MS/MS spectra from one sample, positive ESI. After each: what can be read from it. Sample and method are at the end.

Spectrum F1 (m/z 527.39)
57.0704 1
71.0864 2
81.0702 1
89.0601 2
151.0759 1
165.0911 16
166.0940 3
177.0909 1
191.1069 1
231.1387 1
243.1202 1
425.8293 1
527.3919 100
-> Fragments with one fitting formula: 151.0759 C9H11O2+, 89.0601 C4H9O2+, 81.0702 C6H9+, 57.0704 C4H9+. No formula scored well. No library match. Observed at 625 s.

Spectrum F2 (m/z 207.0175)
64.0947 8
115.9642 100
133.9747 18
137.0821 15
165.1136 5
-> No formula scored well. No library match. Observed at 627 s.

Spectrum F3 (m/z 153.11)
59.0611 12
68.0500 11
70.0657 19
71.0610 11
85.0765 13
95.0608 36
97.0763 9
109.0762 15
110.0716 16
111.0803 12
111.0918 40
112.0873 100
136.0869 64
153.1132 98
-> Fragments with one fitting formula: 85.0765 C4H9N2+, 71.0610 C3H7N2+, 70.0657 C4H8N+, 59.0611 C2H7N2+. Often a marker: 70.0657 (proline immonium); isomers are possible. No formula scored well. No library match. Observed at 628 s.

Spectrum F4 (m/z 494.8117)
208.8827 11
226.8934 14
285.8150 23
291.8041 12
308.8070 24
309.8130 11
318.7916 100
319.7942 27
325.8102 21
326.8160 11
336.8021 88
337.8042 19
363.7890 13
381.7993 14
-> Reads as inorganic or metal-containing ion. Estimated probability 0.80. Observed at 628 s.

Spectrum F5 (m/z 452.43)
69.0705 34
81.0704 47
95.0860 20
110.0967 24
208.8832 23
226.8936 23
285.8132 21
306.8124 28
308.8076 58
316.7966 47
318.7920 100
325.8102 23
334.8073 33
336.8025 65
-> Fragments with one fitting formula: 110.0967 C7H12N+, 95.0860 C7H11+, 81.0704 C6H9+, 69.0705 C5H9+. No formula scored well. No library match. Observed at 631 s.

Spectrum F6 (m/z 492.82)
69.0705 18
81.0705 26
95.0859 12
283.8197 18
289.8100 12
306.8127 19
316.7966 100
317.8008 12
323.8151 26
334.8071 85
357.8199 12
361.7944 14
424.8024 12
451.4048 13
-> Reads as inorganic or metal-containing ion. Estimated probability 0.80. Observed at 631 s.

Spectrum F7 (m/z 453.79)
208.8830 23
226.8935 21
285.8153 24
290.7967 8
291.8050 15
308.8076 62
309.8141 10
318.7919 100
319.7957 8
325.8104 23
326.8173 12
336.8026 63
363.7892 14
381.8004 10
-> Reads as inorganic or metal-containing ion. Estimated probability 0.80. Observed at 633 s.

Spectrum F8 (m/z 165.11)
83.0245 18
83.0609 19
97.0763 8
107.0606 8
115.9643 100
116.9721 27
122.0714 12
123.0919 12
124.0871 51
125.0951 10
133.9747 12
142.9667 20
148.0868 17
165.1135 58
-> Fragments with one fitting formula: 97.0763 C5H9N2+, 83.0609 C4H7N2+. No formula scored well. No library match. Observed at 636 s.

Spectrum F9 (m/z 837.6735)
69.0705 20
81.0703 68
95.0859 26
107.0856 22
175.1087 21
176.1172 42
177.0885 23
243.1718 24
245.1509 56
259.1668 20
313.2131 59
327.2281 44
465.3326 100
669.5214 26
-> Fragments with one fitting formula: 107.0856 C8H11+, 95.0859 C7H11+, 81.0703 C6H9+, 69.0705 C5H9+. No formula scored well. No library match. Observed at 636 s.

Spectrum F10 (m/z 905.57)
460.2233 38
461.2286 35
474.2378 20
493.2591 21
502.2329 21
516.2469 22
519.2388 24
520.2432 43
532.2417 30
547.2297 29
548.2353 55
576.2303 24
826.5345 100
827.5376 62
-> Ion formula probably C55H75N4O7+. The selected precursor is its M+2 isotope peak. Estimated probability 0.67. Observed at 637 s.

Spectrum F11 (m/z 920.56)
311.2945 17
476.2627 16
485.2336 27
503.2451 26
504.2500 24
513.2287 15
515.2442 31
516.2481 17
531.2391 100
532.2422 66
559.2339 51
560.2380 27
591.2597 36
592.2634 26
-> Likely formula C55H74N4O8 ([M+H]+, ion C55H75N4O8+). The selected precursor is its M+1 isotope peak. Estimated probability 0.76. Observed at 637 s.

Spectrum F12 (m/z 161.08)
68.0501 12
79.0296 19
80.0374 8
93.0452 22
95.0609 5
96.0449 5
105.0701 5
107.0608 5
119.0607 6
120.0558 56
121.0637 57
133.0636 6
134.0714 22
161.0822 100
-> Fragments with one fitting formula: 107.0608 C6H7N2+, 96.0449 C5H6NO+, 95.0609 C5H7N2+, 93.0452 C5H5N2+, 79.0296 C4H3N2+, 68.0501 C4H6N+. No formula scored well. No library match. Observed at 639 s.

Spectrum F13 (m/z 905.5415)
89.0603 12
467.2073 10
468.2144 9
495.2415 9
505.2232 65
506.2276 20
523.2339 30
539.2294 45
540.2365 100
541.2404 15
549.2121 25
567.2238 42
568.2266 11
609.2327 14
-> Fragments with one fitting formula: 89.0603 C4H9O2+. No formula scored well. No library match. Observed at 641 s.

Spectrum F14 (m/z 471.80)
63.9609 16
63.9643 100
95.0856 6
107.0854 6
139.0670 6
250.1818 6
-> Reads as inorganic or metal-containing ion. Estimated probability 0.80. Observed at 641 s.

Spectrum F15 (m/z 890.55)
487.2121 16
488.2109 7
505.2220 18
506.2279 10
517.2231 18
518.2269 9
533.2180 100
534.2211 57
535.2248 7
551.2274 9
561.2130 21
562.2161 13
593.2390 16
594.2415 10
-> Likely formula C54H72N4O7 ([M+H]+, ion C54H73N4O7+). The selected precursor is its M+1 isotope peak. Estimated probability 0.83. Observed at 643 s.

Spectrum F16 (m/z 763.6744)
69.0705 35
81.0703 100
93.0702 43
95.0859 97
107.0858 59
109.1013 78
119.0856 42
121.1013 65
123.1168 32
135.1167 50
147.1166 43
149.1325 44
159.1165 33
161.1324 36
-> Fragments with one fitting formula: 161.1324 C12H17+, 159.1165 C12H15+, 149.1325 C11H17+, 123.1168 C9H15+, 119.0856 C9H11+, 109.1013 C8H13+, 107.0858 C8H11+, 95.0859 C7H11+, 93.0702 C7H9+, 81.0703 C6H9+, 69.0705 C5H9+. No formula scored well. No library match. Observed at 643 s.

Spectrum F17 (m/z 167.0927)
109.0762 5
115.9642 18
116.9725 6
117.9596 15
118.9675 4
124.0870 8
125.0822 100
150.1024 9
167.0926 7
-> Fragments with one fitting formula: 125.0822 C5H9N4+, 124.0870 C6H10N3+, 109.0762 C6H9N2+. No formula scored well. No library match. Observed at 644 s.

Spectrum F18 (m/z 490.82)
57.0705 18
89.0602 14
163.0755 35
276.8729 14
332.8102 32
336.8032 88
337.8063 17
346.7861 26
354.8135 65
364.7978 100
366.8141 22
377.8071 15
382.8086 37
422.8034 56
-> Reads as inorganic or metal-containing ion. Estimated probability 0.80. Observed at 645 s.

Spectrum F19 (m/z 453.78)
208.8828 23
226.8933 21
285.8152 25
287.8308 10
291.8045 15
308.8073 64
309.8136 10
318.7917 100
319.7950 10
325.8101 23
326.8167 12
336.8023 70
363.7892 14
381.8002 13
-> Reads as inorganic or metal-containing ion. Estimated probability 0.80. Observed at 647 s.

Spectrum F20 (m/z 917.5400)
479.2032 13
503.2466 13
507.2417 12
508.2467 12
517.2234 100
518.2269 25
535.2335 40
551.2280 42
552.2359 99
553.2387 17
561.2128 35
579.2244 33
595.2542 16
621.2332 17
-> No formula scored well. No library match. Observed at 647 s.

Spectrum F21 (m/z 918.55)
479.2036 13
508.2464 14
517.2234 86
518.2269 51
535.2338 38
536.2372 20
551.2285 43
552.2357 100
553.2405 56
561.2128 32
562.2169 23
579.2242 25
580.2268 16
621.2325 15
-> Ion formula probably C55H73N4O8+. The selected precursor is its M+1 isotope peak. Estimated probability 0.70. Observed at 648 s.

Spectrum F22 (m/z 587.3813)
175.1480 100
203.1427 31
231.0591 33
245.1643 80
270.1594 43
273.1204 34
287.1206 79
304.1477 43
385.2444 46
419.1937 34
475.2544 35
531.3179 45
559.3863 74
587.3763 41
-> No formula scored well. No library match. Observed at 648 s.

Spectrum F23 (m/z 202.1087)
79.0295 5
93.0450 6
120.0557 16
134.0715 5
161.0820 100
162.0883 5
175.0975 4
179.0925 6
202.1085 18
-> Fragments with one fitting formula: 120.0557 C6H6N3+, 93.0450 C5H5N2+, 79.0295 C4H3N2+. No formula scored well. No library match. Observed at 649 s.

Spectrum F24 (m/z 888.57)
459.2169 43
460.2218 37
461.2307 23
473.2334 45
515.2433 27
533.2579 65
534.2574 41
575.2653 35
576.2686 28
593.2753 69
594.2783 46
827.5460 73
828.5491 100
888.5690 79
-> Likely formula C55H74N4O6 ([M+H]+, ion C55H75N4O6+). Class: Tetrapyrroles and derivatives. The selected precursor is its M+1 isotope peak. Estimated probability 0.81. Observed at 649 s.

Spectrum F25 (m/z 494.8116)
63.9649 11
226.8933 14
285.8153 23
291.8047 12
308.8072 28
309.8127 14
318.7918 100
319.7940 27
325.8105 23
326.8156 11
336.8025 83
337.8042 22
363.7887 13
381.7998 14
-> Reads as inorganic or metal-containing ion. Estimated probability 0.80. Observed at 649 s.

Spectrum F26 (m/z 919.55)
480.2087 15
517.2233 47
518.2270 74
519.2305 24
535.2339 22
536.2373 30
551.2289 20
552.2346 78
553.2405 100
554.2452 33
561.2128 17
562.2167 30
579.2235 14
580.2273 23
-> Ion formula probably C55H73N4O8+. The selected precursor is its M+2 isotope peak. Estimated probability 0.67. Observed at 650 s.

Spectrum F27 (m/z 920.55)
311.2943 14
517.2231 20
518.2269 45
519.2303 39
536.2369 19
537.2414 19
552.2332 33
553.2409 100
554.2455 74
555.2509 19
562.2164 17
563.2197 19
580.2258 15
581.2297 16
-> No formula scored well. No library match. Observed at 650 s.

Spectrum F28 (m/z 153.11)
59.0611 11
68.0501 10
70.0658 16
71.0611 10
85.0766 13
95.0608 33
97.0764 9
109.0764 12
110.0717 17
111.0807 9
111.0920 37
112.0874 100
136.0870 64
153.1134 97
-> Fragments with one fitting formula: 85.0766 C4H9N2+, 71.0611 C3H7N2+, 70.0658 C4H8N+, 59.0611 C2H7N2+. Often a marker: 70.0658 (proline immonium); isomers are possible. No formula scored well. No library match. Observed at 651 s.

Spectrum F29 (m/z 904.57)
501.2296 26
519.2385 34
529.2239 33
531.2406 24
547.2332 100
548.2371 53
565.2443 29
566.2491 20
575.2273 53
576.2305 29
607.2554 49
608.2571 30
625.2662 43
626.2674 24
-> Likely formula C55H74N4O7 ([M+H]+, ion C55H75N4O7+). The selected precursor is its M+1 isotope peak. Estimated probability 0.82. Observed at 652 s.

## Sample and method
Sample origin: Euphorbiaceae
Instrument: Q-Exactive Plus
Preparation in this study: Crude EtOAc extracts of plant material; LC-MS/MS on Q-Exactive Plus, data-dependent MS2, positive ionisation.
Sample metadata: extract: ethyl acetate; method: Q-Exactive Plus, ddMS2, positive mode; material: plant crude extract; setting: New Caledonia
Data set: New Caledonian Euphorbiaceae part2
Accession: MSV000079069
